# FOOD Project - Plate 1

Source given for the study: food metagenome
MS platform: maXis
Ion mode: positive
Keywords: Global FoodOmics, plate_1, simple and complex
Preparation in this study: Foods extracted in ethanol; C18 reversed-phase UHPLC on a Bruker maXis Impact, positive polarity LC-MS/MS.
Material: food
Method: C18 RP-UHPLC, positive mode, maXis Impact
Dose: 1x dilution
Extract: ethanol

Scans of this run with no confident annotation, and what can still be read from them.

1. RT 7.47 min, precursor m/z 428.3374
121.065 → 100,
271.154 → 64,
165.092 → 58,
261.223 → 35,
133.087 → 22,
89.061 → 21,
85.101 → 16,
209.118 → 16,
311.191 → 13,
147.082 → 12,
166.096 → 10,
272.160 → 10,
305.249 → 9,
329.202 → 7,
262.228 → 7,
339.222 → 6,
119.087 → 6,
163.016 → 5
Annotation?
Ion C24H46NO5+, likely [M+NH4]+ of C24H42O5; structure open.
Peaks: 85.101 C6H13+; 119.087 C9H11+; 121.065 C8H9O+; 147.082 C10H11O+; 165.092 C10H13O2+; 209.118 C12H17O3+; 271.154 C14H23O5+
Candidates for C24H42O5 [M+NH4]+, with the chance of each: 0.30 CCOCCOCCOCCOCCOc1ccc(C(C)(C)CC(C)(C)C)cc1; 0.70 other

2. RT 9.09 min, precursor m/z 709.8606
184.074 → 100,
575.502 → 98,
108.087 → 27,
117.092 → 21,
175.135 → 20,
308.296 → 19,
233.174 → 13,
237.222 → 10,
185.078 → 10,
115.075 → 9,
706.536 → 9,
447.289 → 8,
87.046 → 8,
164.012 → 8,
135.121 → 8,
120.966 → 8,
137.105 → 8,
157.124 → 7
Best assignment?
Small ions: 157.124 C9H17O2+, 117.092 C6H13O2+.

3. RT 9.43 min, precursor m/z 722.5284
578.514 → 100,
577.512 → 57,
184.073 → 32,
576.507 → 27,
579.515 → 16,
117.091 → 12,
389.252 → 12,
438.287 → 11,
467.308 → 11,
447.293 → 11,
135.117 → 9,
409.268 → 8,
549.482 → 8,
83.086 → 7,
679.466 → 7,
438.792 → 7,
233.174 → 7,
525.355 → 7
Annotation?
Small ions: 135.117 C10H15+, 83.086 C6H11+.

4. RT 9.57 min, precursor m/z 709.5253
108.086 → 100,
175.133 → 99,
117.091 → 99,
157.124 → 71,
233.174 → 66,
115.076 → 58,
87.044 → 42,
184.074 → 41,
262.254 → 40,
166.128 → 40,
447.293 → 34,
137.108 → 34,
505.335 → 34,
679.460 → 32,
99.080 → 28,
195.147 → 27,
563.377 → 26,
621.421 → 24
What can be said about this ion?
Small ions: 137.108 C8H13N2+, 115.076 C6H11O2+, 87.044 C4H7O2+.

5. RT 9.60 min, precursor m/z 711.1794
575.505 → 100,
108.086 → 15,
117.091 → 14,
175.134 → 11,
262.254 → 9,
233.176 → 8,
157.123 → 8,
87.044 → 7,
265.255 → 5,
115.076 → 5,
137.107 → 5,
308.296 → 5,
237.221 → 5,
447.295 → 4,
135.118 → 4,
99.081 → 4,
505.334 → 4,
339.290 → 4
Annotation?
Small ions: 115.076 C6H11O2+, 87.044 C4H7O2+.

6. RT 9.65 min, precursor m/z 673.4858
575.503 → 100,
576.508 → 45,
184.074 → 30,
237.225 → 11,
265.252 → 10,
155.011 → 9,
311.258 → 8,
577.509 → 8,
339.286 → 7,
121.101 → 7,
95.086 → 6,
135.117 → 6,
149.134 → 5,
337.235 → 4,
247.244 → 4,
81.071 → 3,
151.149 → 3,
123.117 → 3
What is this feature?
Small ions: 149.134 C11H17+, 135.117 C10H15+, 121.101 C9H13+, 95.086 C7H11+.

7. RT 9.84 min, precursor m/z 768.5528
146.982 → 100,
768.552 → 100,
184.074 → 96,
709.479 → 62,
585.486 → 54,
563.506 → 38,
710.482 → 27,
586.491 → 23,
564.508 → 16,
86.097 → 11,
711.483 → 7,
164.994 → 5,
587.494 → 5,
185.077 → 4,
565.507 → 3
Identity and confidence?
Best ion formula, uncertain: C43H79NO8P+. Class: Glycerophospholipids.
Peaks: 86.097 C5H12N+; 184.074 C5H15NO4P+; 563.506 C36H67O4+; 585.486 C38H65O4+; 709.479 C40H70O8P+ (loss of C3H9N); 768.552 C43H79NO8P+ precursor

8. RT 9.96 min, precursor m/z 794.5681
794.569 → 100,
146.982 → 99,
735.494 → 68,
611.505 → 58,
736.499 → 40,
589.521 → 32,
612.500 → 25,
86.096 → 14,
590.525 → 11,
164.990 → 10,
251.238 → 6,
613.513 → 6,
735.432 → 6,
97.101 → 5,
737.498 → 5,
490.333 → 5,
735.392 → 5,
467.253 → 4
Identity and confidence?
Best ion formula, uncertain: C43H82NNaO8P+.
Peaks: 86.096 C5H12N+; 97.101 C7H13+; 146.982 C2H5NaO4P+; 251.238 C17H31O+; 467.253 C23H41NaO6P+; 735.494 C40H73NaO8P+ (loss of C3H9N); 736.499 C40H74NaO8P+•; 794.569 C43H82NNaO8P+ precursor
